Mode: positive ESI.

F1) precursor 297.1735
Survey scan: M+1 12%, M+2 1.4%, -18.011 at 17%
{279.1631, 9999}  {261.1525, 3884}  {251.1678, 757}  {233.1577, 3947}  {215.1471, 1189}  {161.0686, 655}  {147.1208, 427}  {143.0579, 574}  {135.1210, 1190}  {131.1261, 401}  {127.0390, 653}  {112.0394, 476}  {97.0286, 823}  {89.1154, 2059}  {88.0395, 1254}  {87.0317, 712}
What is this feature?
Losses from the precursor: H2O to 279.1631, 2 H2O to 261.1525, CH2O2 + H2O to 233.1577, C6H10O5 to 135.1210. No confident formula. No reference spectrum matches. Observed at 116 s. CE 40.

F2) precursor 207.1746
{207.1747, 2276}[precursor]  {189.1641, 1452}[C14H21+ (loss of H2O)]  {149.1327, 646}[C11H17+ (loss of C3H6O)]  {147.1168, 930}[C11H15+ (loss of C3H8O)]  {133.1014, 759}[C10H13+ (loss of C4H10O)]  {121.1013, 427}[C9H13+ (loss of C5H10O)]  {119.0858, 699}[C9H11+ (loss of C5H12O)]  {109.1013, 682}[C8H13+ (loss of C6H10O)]  {107.0856, 497}[C8H11+]  {95.0857, 942}[C7H11+]  {93.0701, 400}[C7H9+]  {81.0700, 668}[C6H9+]  {73.0649, 9999}[C4H9O+]  {59.0494, 1252}[C3H7O+]
Identity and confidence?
C14H23O+; most likely C14H22O as [M+H]+. No structure assigned. (p = 0.77) The spectrum may be mixed. Observed at 539 s. CE 40.

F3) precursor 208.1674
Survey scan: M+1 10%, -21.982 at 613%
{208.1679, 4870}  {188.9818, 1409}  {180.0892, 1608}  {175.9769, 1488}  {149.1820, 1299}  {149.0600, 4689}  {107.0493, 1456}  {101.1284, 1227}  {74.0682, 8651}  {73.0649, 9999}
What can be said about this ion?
Ion formula C11H23NNaO+; adduct and structure open. This ion alone may not settle the call. Much of the strong signal is not assigned to this ion. Observed at 500 s. CE 40.

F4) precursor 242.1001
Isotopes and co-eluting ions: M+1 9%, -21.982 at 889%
{242.0999, 9999}[precursor]  {236.8788, 55}  {231.9001, 146}  {226.8943, 87}  {224.0895, 576}[C9H15NNaO4+ (loss of H2O)]  {208.8837, 237}  {202.0925, 69}  {183.0052, 54}  {171.0631, 86}[C6H12NaO4+ (loss of C3H5NO)]  {153.0523, 439}[C6H10NaO3+ (loss of C3H7NO2)]  {112.0370, 408}[C3H7NNaO2+]  {72.9372, 74}  {55.9347, 52}
Annotation?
Tentatively pantothenic acid, CC(C)(CO)C(O)C(=O)NCCC(=O)O (C9H17NO5, [M+Na]+). Class: Organooxygen compounds. (p = 0.68). Observed at 181 s. CE 40.
Structure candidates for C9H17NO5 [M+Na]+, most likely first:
- pantothenic acid, CC(C)(CO)C(O)C(=O)NCCC(=O)O 68%
- CC(C)(CO)C(O)C(=O)OCCC(N)=O 4%
- not listed 28%

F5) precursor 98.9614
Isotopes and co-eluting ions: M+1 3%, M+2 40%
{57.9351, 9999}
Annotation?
Likely inorganic or metal-containing ion. (p = 0.80). Observed at 510 s. CE 40.

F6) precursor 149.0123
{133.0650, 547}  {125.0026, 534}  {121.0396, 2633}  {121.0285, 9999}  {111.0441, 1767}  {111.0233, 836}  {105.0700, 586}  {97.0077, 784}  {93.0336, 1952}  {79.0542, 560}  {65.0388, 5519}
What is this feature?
No confident formula. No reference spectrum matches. The spectrum may be mixed. Observed at 452 s. CE 40.

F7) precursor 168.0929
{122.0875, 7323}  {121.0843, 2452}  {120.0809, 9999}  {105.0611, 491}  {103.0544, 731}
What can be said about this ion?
Likely Phenylalanine, NC(Cc1ccccc1)C(=O)O (C9H11NO2, [M+H]+). Class: Carboxylic acids and derivatives. The selected precursor is its M+2 isotope peak. (p = 0.89) The spectrum may be mixed. Observed at 159 s. CE 40.

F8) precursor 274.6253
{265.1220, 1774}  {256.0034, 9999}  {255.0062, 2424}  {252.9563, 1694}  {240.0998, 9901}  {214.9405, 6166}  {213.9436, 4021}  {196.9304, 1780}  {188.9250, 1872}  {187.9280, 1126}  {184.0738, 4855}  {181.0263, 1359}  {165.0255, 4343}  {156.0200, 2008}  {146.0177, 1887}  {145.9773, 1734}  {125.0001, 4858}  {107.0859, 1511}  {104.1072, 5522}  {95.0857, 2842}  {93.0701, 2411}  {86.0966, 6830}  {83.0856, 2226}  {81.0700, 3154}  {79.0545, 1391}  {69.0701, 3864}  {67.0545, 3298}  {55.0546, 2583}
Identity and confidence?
No confident formula. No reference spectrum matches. The spectrum may be mixed. Observed at 552 s. CE 40.

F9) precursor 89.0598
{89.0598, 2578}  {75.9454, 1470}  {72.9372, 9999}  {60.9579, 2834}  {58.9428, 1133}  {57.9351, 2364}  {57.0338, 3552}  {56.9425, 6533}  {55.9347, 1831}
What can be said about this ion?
Likely inorganic or metal-containing ion. (p = 0.80) The spectrum may be mixed. Observed at 424 s. CE 40.

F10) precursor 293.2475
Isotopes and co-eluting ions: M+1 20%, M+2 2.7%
{293.2476, 3960}[precursor]  {261.2217, 1516}[C18H29O+ (loss of CH4O)]  {243.2111, 1176}[C18H27+ (loss of CH6O2)]  {187.1485, 674}  {173.1330, 914}  {163.1117, 604}[C11H15O+]  {161.1327, 594}[C12H17+]  {159.1171, 771}[C12H15+]  {158.0971, 705}  {151.1485, 671}[C11H19+]  {149.1326, 752}[C11H17+]  {137.1327, 1460}[C10H17+]  {135.1171, 914}[C10H15+]  {131.0858, 839}[C10H11+]  {123.1171, 2390}[C9H15+]  {121.1014, 1189}[C9H13+]  {119.0857, 682}[C9H11+]  {109.1014, 4108}[C8H13+]  {107.0858, 1121}[C8H11+]  {95.0857, 9008}[C7H11+]  {93.0701, 1566}[C7H9+]  {91.0544, 573}[C7H7+]  {83.0857, 712}[C6H11+]  {81.0701, 9999}[C6H9+]  {79.0544, 1379}[C6H7+]  {69.0701, 1072}[C5H9+]  {67.0545, 8749}[C5H7+]  {55.0546, 759}[C4H7+]
Annotation?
Tentatively the lipid FA 18:3 methyl ester (C19H32O2, [M+H]+). (p = 0.59). Observed at 553 s. CE 40.

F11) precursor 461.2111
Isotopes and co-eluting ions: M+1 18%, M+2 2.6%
{242.1001, 9999}[C9H17NNaO5+]
Best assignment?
Tentatively pantothenic acid, CC(C)(CO)C(O)C(=O)NCCC(=O)O (C9H17NO5, [2M+Na]+). This ion alone may not settle the call. (p = 0.67). Observed at 184 s. CE 40.

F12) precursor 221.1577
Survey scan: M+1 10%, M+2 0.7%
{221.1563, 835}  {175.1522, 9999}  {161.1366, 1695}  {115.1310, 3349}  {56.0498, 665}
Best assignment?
Losses from the precursor: CH2O2 to 175.1522, C2H4O2 to 161.1366. No confident formula. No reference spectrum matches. Observed at 205 s. CE 40.

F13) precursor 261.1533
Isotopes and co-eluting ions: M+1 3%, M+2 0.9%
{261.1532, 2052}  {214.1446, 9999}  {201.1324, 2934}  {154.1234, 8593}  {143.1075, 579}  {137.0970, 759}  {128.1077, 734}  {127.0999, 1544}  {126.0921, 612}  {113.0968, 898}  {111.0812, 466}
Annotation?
Losses from the precursor: C2H4O2 to 201.1324. No confident formula. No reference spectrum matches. Observed at 246 s. CE 40.

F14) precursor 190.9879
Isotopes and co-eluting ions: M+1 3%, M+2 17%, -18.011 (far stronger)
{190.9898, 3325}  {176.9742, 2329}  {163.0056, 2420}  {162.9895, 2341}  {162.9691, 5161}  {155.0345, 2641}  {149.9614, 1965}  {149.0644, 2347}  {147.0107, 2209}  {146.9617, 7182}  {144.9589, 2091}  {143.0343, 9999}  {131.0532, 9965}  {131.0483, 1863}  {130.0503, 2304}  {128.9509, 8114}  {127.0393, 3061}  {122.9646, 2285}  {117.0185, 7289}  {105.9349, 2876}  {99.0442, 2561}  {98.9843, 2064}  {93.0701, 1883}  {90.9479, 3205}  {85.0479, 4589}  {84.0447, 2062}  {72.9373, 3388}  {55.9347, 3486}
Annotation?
No confident formula. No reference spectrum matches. Observed at 77 s. CE 40.

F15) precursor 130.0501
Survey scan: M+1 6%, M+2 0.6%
{130.0501, 1203}[precursor]  {84.0445, 9999}[C4H6NO+ (loss of CH2O2)]
Which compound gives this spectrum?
C5H8NO3+; most likely C5H7NO3 as [M+H]+. No structure assigned. (p = 0.71). Observed at 70 s. CE 40.
Structure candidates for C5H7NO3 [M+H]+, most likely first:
- Pyroglutamic acid, O=C1CCC(C(=O)O)N1 27%
- 2-methylidene-1,3-oxazolidine-4-carboxylic acid, C=C1NC(C(=O)O)CO1 6%
- not listed 67%

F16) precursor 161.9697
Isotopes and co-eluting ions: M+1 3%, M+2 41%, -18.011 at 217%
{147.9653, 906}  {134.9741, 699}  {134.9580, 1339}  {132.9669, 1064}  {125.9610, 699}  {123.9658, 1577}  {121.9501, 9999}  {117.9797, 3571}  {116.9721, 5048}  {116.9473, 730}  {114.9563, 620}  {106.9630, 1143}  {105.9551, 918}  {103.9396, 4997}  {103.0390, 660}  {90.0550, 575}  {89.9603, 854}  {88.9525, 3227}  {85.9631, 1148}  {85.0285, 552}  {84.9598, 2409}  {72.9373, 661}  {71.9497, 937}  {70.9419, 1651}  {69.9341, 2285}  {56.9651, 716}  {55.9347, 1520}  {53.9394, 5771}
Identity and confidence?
Likely inorganic or metal-containing ion. (p = 0.80). Observed at 385 s. CE 40.

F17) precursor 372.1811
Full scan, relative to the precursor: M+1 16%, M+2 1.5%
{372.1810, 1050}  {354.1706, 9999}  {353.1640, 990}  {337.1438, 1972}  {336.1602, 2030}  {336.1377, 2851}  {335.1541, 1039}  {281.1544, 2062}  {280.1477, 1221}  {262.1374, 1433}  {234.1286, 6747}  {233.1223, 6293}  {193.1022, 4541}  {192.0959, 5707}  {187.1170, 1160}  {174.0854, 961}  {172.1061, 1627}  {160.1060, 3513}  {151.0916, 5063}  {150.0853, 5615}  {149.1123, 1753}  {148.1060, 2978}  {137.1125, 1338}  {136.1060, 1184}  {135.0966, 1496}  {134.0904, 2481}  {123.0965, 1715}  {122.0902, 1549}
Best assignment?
Losses from the precursor: H2O to 354.1706, H2O + NH3 to 337.1438, 2 H2O to 336.1602. No confident formula. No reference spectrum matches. Observed at 194 s. CE 40.

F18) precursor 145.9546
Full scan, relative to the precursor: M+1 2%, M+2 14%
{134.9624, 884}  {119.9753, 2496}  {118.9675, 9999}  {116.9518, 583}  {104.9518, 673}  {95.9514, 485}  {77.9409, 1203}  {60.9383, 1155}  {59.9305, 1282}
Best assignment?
Likely inorganic or metal-containing ion. (p = 0.80). Observed at 376 s. CE 40.

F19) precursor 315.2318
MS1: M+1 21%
{315.2319, 9999}[precursor]  {283.2059, 2340}[C20H27O+ (loss of CH4O)]  {265.1953, 1671}[C20H25+ (loss of CH6O2)]  {199.1487, 832}[C15H19+]  {187.1484, 717}[C14H19+]  {185.1332, 763}[C14H17+]  {183.1171, 629}[C14H15+]  {173.1328, 1937}[C13H17+]  {171.1171, 978}[C13H15+]  {159.1172, 2878}[C12H15+]  {157.1017, 950}[C12H13+]  {147.1171, 1207}[C11H15+]  {145.1015, 3120}[C11H13+]  {143.0857, 622}[C11H11+]  {133.1015, 3012}[C10H13+]  {131.0858, 3598}[C10H11+]  {129.0701, 907}[C10H9+]  {121.1015, 1019}[C9H13+]  {119.0858, 2108}[C9H11+]  {117.0701, 3100}[C9H9+]  {107.0859, 987}[C8H11+]  {105.0701, 2505}[C8H9+]  {95.0858, 1354}[C7H11+]  {93.0701, 1788}[C7H9+]  {91.0545, 3105}[C7H7+]  {81.0701, 1722}[C6H9+]  {79.0544, 1631}[C6H7+]  {67.0545, 1182}[C5H7+]
Identity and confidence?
Tentatively the lipid FA 20:5;O methyl ester (C21H32O3, [M+H-H2O]+). (p = 0.84). Observed at 546 s. CE 40.

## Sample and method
Organism: Mus musculus
MS platform: Thermo Q Exactive HF hybrid Orbitrap
Study design: Metabolomics of mouse brown adipose tissue after two days of cold exposure compared with room-temperature controls. The design asks how acute cold changes the brown fat metabolome in wild-type mice.
Treatment: room temperature control 23 C
Method: positive mode, BEH C18
Time: 2 days
Genotype: wild type
Material: brown adipose tissue
Data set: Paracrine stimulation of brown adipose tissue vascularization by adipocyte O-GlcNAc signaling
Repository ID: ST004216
